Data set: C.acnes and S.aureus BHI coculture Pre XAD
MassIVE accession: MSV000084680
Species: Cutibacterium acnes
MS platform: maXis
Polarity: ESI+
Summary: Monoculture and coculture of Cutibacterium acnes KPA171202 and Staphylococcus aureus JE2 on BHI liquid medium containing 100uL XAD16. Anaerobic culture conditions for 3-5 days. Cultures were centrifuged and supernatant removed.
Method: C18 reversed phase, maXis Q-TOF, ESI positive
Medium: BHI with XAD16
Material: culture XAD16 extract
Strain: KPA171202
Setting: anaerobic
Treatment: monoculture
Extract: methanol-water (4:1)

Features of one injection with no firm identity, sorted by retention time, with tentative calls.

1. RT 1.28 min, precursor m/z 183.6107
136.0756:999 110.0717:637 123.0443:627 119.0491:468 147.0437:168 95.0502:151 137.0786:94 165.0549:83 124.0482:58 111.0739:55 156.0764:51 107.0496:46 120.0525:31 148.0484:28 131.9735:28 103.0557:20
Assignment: No confident formula. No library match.

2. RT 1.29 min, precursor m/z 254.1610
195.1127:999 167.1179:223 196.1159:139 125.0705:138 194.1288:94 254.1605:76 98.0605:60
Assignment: [M+H]+ of C11H19N5O2; a weak lead is Verpacamide A, NC(N)=NCCCC1NC(=O)C2CCCN2C1=O or something close to it. Class: Carboxylic acids and derivatives. (p = 0.59).
Possible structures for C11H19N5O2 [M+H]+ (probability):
- Verpacamide A, NC(N)=NCCCC1NC(=O)C2CCCN2C1=O: 0.59
- not listed: 0.41

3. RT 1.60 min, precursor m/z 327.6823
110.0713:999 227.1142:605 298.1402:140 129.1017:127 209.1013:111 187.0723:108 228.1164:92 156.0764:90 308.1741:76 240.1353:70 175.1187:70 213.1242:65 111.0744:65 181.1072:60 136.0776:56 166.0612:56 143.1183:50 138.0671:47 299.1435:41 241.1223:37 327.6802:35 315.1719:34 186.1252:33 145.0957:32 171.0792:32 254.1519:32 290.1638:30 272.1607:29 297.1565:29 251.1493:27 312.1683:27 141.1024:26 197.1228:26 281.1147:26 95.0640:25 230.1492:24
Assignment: Small ions: 110.0713 C5H8N3+. Possible markers: 110.0713 (histidine immonium). No confident formula. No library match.

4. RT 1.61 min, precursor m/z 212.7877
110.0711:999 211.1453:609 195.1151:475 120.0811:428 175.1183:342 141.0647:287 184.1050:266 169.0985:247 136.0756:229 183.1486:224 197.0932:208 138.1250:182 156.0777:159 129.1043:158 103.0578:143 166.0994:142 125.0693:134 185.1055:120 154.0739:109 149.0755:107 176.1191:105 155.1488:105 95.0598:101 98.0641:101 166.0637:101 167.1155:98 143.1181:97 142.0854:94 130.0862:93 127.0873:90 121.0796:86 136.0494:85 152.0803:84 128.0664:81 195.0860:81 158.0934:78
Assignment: No confident formula. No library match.

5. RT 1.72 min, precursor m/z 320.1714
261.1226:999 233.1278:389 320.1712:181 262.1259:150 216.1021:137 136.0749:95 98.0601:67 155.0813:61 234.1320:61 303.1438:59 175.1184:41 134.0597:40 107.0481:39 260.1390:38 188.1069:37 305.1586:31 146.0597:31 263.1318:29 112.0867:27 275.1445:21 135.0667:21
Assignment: [M+H]+ of C15H21N5O3; a weak lead is N=C(N)NCCCC1NC(=O)C(Cc2ccc(O)cc2)NC1=O or something close to it. (p = 0.67).
Possible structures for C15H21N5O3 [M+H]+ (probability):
- N=C(N)NCCCC1NC(=O)C(Cc2ccc(O)cc2)NC1=O: 0.67
- not listed: 0.33

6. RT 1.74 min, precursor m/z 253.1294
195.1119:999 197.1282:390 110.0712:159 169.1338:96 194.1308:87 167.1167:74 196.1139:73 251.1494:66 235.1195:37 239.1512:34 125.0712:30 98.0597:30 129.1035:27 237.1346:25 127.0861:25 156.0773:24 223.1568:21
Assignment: [M+H]+ of C11H16N4O3; a weak lead is Pro-His, O=C(O)C(Cc1cnc[nH]1)NC(=O)C1CCCN1 or something close to it. Class: Carboxylic acids and derivatives. (p = 0.51).
Possible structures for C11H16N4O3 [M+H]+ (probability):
- Pro-His, O=C(O)C(Cc1cnc[nH]1)NC(=O)C1CCCN1: 0.39
- Histidylproline, NC(Cc1c[nH]cn1)C(=O)N1CCCC1C(=O)O: 0.06
- not listed: 0.55

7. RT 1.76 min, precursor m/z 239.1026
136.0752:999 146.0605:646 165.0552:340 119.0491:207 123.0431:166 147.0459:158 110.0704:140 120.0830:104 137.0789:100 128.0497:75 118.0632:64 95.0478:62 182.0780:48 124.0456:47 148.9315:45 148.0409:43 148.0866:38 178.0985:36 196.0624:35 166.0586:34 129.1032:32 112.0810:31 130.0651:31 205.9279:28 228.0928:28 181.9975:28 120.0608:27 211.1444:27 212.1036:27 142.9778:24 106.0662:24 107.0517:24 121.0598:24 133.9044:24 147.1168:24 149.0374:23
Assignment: Likely Gly-Tyr, NCC(=O)NC(Cc1ccc(O)cc1)C(=O)O or a close isomer (C11H14N2O4, [M+H]+). Class: Carboxylic acids and derivatives. (p = 0.88).
Possible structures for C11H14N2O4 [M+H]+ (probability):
- Gly-Tyr, NCC(=O)NC(Cc1ccc(O)cc1)C(=O)O: 0.88
- not listed: 0.12

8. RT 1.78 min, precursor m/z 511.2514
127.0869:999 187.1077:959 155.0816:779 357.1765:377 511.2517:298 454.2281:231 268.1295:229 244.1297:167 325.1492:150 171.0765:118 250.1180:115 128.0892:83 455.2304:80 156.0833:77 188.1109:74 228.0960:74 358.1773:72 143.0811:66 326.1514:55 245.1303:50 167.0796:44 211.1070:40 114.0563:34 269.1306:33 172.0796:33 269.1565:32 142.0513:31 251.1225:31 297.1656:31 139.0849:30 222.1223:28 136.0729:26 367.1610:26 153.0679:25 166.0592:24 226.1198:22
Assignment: [M+H]+ of C22H34N6O8; a weak lead is CC(NC(=O)C1CCCN1C(=O)CNC(=O)C1CC(O)CN1C(=O)C1CCCN1C(=O)CN)C(=O)O or something close to it. Class: Polypeptides. (p = 0.57).
Possible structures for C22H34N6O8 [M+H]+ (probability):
- CC(NC(=O)C1CCCN1C(=O)CNC(=O)C1CC(O)CN1C(=O)C1CCCN1C(=O)CN)C(=O)O: 0.57
- not listed: 0.43

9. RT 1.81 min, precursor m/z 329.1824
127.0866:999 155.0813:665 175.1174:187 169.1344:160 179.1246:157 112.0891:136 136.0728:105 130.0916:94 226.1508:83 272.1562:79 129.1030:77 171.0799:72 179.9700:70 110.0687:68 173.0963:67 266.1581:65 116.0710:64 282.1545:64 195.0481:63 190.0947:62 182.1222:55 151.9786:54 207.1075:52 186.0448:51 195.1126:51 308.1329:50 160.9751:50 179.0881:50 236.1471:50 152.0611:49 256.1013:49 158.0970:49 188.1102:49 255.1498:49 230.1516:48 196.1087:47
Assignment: Likely formula C14H24N4O5 ([M+H]+, ion C14H25N4O5+). Class: Polypeptides. This scan alone may not settle the call. (p = 0.88).
Possible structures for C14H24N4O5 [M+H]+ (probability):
- CC(C)C(NC(=O)C1CCCN1C(=O)CN)C(=O)NCC(=O)O (in silico): 0.14
- not listed: 0.86

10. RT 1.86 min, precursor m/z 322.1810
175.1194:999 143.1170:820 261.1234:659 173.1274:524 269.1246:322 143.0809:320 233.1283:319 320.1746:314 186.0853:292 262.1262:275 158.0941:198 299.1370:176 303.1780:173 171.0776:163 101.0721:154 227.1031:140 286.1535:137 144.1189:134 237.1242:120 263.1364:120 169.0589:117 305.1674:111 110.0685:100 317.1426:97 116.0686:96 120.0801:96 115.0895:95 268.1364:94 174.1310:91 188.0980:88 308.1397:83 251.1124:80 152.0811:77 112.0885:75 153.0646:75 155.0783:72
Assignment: Small ions: 120.0801 C8H10N+. No confident formula. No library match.

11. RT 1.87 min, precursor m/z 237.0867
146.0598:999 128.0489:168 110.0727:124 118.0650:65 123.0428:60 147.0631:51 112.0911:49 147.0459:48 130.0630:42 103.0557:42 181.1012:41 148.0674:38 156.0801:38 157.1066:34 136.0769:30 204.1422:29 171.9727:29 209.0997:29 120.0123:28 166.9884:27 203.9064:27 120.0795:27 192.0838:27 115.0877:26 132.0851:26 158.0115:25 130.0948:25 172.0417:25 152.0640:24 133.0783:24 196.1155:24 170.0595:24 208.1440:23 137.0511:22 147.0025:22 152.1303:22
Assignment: Ion formula probably C11H13N2O4+. This scan alone may not settle the call. (p = 0.84).
Possible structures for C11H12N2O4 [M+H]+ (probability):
- Formylkynurenine, NC(CC(=O)c1ccccc1NC=O)C(=O)O: 0.19
- 3-(3-hydroxy-2-oxo-2,3-dihydro-1H-indol-3-yl)-alanine, NC(CC1(O)C(=O)Nc2ccccc21)C(=O)O: 0.03
- not listed: 0.78

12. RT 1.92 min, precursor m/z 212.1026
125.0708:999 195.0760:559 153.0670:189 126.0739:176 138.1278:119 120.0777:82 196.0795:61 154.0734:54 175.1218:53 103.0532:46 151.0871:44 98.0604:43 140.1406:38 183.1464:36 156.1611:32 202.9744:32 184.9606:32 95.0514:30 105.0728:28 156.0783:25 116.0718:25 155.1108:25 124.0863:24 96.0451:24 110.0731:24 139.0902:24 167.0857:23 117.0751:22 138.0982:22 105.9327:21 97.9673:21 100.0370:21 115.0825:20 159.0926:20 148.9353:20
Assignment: Precursor loses NH3 to 195.0760. Likely formula C9H13N3O3 ([M+H]+, ion C9H14N3O3+). Class: Carboxylic acids and derivatives. This scan alone may not settle the call. (p = 0.90)

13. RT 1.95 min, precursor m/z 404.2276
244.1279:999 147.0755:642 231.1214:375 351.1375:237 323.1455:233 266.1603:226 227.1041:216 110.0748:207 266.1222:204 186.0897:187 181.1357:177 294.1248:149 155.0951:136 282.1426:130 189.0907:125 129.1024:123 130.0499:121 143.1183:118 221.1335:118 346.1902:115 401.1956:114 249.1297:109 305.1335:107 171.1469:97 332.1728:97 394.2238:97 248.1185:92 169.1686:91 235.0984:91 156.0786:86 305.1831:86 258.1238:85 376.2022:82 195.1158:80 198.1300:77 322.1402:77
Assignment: Small ions: 143.1183 C7H15N2O+, 130.0499 C5H8NO3+, 129.1024 C6H13N2O+. No confident formula. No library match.

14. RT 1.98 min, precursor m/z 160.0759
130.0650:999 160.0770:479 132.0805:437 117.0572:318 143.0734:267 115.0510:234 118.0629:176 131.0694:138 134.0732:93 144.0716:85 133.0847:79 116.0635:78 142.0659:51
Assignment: Precursor loses CO to 132.0805, CH2O to 130.0650. Tentatively quinolin-4-ylmethanol, OCc1ccnc2ccccc12 (C10H9NO, [M+H]+). Class: Quinolines and derivatives. (p = 0.59).
Possible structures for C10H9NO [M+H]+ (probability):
- quinolin-4-ylmethanol, OCc1ccnc2ccccc12: 0.59
- not listed: 0.41

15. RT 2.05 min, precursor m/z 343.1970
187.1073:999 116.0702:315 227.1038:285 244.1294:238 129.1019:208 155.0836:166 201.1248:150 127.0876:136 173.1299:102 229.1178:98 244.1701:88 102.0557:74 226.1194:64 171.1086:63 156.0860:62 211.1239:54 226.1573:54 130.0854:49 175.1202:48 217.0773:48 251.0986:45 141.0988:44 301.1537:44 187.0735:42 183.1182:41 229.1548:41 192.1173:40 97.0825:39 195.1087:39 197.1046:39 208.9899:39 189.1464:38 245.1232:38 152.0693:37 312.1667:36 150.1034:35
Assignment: Ion formula probably C15H27N4O5+. The call may need more than this one scan. (p = 0.63)

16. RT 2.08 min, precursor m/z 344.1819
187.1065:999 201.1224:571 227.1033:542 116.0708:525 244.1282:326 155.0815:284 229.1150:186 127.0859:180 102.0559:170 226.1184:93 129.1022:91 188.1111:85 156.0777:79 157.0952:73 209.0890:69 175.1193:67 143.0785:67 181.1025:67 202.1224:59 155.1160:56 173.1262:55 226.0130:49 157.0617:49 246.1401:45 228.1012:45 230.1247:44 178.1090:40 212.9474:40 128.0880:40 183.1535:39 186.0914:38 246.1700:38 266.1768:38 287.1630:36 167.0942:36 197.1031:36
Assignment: Ion formula probably C15H26N3O6+. (p = 0.87)
